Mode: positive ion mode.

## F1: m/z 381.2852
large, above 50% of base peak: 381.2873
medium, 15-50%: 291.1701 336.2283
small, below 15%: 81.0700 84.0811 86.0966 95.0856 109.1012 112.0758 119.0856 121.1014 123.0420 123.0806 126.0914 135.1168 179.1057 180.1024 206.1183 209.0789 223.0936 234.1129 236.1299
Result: Losses from the precursor: C2H7N to 336.2283. Fragments with one fitting formula: 135.1168 C10H15+, 126.0914 C7H12NO+, 123.0806 C8H11O+, 121.1014 C9H13+, 119.0856 C9H11+, 112.0758 C6H10NO+, 109.1012 C8H13+, 95.0856 C7H11+, 86.0966 C5H12N+, 84.0811 C5H10N+, 81.0700 C6H9+. Often a marker: 86.0966 (leucine or isoleucine immonium), 84.0811 (lysine or pipecolate immonium); isomers are possible. It comes off at 12.4 min.

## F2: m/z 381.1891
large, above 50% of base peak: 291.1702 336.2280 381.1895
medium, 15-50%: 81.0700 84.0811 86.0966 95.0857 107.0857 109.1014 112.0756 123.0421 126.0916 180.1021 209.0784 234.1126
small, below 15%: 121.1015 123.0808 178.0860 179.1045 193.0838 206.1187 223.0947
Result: Fragments with one fitting formula: 126.0916 C7H12NO+, 123.0808 C8H11O+, 121.1015 C9H13+, 112.0756 C6H10NO+, 109.1014 C8H13+, 107.0857 C8H11+, 95.0857 C7H11+, 86.0966 C5H12N+, 84.0811 C5H10N+, 81.0700 C6H9+. Often a marker: 86.0966 (leucine or isoleucine immonium), 84.0811 (lysine or pipecolate immonium); isomers are possible. It comes off at 12.4 min.

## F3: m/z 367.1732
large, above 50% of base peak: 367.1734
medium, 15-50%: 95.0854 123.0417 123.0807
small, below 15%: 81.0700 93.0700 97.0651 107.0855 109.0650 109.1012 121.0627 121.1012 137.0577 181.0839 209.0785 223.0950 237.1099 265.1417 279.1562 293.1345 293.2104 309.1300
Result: Ion C17H28NaO7+, likely [M+Na]+ of C17H28O7; structure open. Confidence 0.75. It comes off at 12.4 min.
Peak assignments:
- 81.0700 C6H9+
- 93.0700 C7H9+
- 95.0854 C7H11+
- 97.0651 C6H9O+
- 107.0855 C8H11+
- 109.0650 C7H9O+
- 109.1012 C8H13+
- 121.0627 C6H10NaO+
- 121.1012 C9H13+
- 123.0417 C5H8NaO2+
- 123.0807 C8H11O+
- 137.0577 C6H10NaO2+
- 181.0839 C8H14NaO3+
- 209.0785 C9H14NaO4+
- 223.0950 C10H16NaO4+
- 237.1099 C11H18NaO4+
- 265.1417 C13H22NaO4+
- 279.1562 C14H24NaO4+ (C3H4O3 lost)
- 367.1734 C17H28NaO7+ (precursor)

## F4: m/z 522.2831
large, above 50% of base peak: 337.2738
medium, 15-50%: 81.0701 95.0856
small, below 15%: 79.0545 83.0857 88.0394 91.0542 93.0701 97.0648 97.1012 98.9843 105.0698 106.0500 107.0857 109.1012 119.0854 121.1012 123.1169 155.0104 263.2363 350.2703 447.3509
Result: Tentatively the lipid LPS 18:2 (C24H44NO9P, [M+H]+). Confidence 0.66. It comes off at 12.4 min.
Peak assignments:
- 79.0545 C6H7+
- 81.0701 C6H9+
- 83.0857 C6H11+
- 88.0394 C3H6NO2+
- 93.0701 C7H9+
- 95.0856 C7H11+
- 97.0648 C6H9O+
- 97.1012 C7H13+
- 98.9843 H4O4P+
- 105.0698 C8H9+
- 106.0500 C3H8NO3+
- 107.0857 C8H11+
- 109.1012 C8H13+
- 121.1012 C9H13+
- 123.1169 C9H15+
- 263.2363 C18H31O+
- 337.2738 C21H37O3+

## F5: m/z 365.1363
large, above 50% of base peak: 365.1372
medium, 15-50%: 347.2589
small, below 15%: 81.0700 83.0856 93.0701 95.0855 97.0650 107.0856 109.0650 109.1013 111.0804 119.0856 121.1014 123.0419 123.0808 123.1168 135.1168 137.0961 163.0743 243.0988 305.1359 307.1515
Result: Best ion formula, uncertain: C20H22NaO5+. A better scan would help confirm this. Confidence 0.79. It comes off at 12.4 min.
Peak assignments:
- 81.0700 C6H9+
- 83.0856 C6H11+
- 93.0701 C7H9+
- 95.0855 C7H11+
- 97.0650 C6H9O+
- 107.0856 C8H11+
- 109.0650 C7H9O+
- 109.1013 C8H13+
- 111.0804 C7H11O+
- 119.0856 C9H11+
- 121.1014 C9H13+
- 123.0419 C5H8NaO2+
- 123.0808 C8H11O+
- 123.1168 C9H15+
- 135.1168 C10H15+
- 137.0961 C9H13O+
- 243.0988 C13H16NaO3+
- 365.1372 C20H22NaO5+ (precursor)

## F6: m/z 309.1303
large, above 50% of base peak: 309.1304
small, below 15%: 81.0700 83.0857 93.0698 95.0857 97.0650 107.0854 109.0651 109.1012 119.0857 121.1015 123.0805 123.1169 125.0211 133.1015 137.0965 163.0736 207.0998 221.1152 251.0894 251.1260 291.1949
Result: Best ion formula, uncertain: C14H22NaO6+. The call may need more than this one scan. Confidence 0.54. It comes off at 12.5 min.
Peak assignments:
- 81.0700 C6H9+
- 83.0857 C6H11+
- 93.0698 C7H9+
- 95.0857 C7H11+
- 97.0650 C6H9O+
- 107.0854 C8H11+
- 109.0651 C7H9O+
- 109.1012 C8H13+
- 119.0857 C9H11+
- 121.1015 C9H13+
- 123.0805 C8H11O+
- 123.1169 C9H15+
- 125.0211 C4H6NaO3+
- 133.1015 C10H13+
- 137.0965 C9H13O+
- 163.0736 C8H12NaO2+
- 207.0998 C10H16NaO3+
- 221.1152 C11H18NaO3+ (C3H4O3 lost)
- 251.0894 C11H16NaO5+ (C3H6O lost)
- 251.1260 C12H20NaO4+ (C2H2O2 lost)
- 309.1304 C14H22NaO6+ (precursor)

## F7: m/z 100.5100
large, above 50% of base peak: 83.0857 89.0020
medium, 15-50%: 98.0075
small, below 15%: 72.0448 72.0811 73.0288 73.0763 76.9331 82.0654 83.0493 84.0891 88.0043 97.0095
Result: No confident match or formula. It comes off at 12.5 min.

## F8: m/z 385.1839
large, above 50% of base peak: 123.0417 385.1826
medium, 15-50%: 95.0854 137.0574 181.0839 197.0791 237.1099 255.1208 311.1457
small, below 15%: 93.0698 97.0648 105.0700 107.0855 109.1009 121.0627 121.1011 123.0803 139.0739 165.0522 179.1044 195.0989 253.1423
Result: Best ion formula, uncertain: C17H30NaO8+. This ion alone may not settle the call. Confidence 0.57. It comes off at 12.6 min.
Peak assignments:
- 93.0698 C7H9+
- 95.0854 C7H11+
- 97.0648 C6H9O+
- 105.0700 C8H9+
- 107.0855 C8H11+
- 109.1009 C8H13+
- 121.0627 C6H10NaO+
- 121.1011 C9H13+
- 123.0417 C5H8NaO2+
- 123.0803 C8H11O+
- 137.0574 C6H10NaO2+
- 139.0739 C6H12NaO2+
- 165.0522 C7H10NaO3+
- 179.1044 C9H16NaO2+
- 181.0839 C8H14NaO3+
- 195.0989 C9H16NaO3+
- 197.0791 C8H14NaO4+
- 237.1099 C11H18NaO4+
- 255.1208 C11H20NaO5+
- 311.1457 C14H24NaO6+ (C3H6O2 lost)
- 385.1826 C17H30NaO8+ (precursor)

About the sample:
Instrument: Q Exactive
Sample: method: Scherzo column, positive ESI, Q Exactive; run type: blank
Dataset: Tomato Endophyte Positive Mode
Tags: Tomato, Endophyte
Repository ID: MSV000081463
